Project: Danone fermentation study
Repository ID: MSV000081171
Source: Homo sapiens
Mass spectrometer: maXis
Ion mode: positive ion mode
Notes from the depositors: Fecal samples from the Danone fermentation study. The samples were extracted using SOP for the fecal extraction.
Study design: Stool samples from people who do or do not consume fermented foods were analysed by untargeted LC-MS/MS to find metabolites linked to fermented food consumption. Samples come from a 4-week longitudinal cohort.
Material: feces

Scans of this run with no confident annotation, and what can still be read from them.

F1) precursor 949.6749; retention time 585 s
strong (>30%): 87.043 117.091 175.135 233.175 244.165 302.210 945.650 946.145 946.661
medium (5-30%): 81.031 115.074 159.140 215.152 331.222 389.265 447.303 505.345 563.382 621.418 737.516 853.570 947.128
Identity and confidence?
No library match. No confident formula. By mass alone: 117.091 C6H13O2+, 87.043 C4H7O2+.

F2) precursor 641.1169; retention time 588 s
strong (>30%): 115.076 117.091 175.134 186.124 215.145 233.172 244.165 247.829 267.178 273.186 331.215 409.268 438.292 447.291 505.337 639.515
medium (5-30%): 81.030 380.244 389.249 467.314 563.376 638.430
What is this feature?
Ion formula probably C30H25O16+. This scan alone may not settle the call. Much of the strong signal is not assigned to this ion.

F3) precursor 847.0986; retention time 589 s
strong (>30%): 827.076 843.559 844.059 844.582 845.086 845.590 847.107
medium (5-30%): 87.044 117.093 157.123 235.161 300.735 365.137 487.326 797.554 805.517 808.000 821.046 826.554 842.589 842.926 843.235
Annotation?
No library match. No confident formula. By mass alone: 157.123 C9H17O2+, 87.044 C4H7O2+.

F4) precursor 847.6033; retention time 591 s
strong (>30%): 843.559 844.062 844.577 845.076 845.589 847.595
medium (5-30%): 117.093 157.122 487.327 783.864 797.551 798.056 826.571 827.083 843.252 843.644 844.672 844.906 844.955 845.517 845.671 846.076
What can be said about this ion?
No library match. No confident formula. By mass alone: 157.122 C9H17O2+.

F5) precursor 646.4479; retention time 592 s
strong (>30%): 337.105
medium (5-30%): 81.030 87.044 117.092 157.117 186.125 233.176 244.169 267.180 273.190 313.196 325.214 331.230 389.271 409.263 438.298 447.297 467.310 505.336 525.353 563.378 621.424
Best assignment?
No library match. No confident formula. By mass alone: 117.092 C6H13O2+, 87.044 C4H7O2+.

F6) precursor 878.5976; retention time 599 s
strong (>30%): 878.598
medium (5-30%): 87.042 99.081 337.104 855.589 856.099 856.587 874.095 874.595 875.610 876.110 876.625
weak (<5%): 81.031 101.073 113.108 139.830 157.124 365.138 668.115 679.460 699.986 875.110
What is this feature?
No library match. No confident formula. By mass alone: 113.108 C6H13N2+, 99.081 C6H11O+.

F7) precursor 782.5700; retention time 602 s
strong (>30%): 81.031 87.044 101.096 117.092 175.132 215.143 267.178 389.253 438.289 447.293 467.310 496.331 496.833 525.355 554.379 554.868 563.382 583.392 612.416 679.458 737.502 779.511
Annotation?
Ion formula probably C44H81NO8P+.

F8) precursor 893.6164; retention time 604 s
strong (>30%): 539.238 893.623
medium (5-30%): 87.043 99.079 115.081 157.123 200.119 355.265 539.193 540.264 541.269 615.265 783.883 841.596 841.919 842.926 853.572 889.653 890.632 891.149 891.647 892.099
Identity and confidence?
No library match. No confident formula. By mass alone: 157.123 C9H17O2+, 87.043 C4H7O2+.

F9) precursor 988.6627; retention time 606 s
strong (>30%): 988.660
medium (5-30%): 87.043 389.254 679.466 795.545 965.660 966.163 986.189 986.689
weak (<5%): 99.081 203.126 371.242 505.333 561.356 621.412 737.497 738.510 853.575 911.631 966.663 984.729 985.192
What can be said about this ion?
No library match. No confident formula. By mass alone: 99.081 C6H11O+, 87.043 C4H7O2+.

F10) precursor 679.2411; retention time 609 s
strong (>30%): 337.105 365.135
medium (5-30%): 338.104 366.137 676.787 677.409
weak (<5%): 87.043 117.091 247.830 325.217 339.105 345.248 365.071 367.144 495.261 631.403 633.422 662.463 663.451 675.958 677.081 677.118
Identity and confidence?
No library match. Formula candidates: C27H44NaO18+ (score 0.09, explains 66%).

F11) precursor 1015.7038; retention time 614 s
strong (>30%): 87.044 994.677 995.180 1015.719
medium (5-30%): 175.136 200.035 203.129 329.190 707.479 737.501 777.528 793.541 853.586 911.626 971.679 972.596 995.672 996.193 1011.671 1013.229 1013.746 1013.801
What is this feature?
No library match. No confident formula. By mass alone: 87.044 C4H7O2+.

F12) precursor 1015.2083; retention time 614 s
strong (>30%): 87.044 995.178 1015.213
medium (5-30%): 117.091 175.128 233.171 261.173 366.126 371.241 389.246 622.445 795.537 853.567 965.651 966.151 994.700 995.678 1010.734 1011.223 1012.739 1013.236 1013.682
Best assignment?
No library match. No confident formula. By mass alone: 117.091 C6H13O2+, 87.044 C4H7O2+.

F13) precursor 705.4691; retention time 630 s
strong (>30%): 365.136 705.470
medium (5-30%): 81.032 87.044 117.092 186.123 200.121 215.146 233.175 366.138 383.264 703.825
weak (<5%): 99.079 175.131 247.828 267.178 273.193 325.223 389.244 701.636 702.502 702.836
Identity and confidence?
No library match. No confident formula. By mass alone: 117.092 C6H13O2+, 87.044 C4H7O2+.

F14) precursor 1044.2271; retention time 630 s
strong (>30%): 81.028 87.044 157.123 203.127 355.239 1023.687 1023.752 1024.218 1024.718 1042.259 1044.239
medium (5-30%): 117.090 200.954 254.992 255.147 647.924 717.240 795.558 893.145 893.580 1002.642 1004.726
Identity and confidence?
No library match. No confident formula. Losses from the precursor: HF to 1024.218. By mass alone: 87.044 C4H7O2+.

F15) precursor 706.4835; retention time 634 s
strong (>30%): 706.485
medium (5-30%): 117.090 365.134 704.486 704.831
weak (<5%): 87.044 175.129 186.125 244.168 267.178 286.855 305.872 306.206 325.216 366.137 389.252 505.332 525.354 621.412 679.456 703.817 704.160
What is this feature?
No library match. No confident formula. By mass alone: 87.044 C4H7O2+.
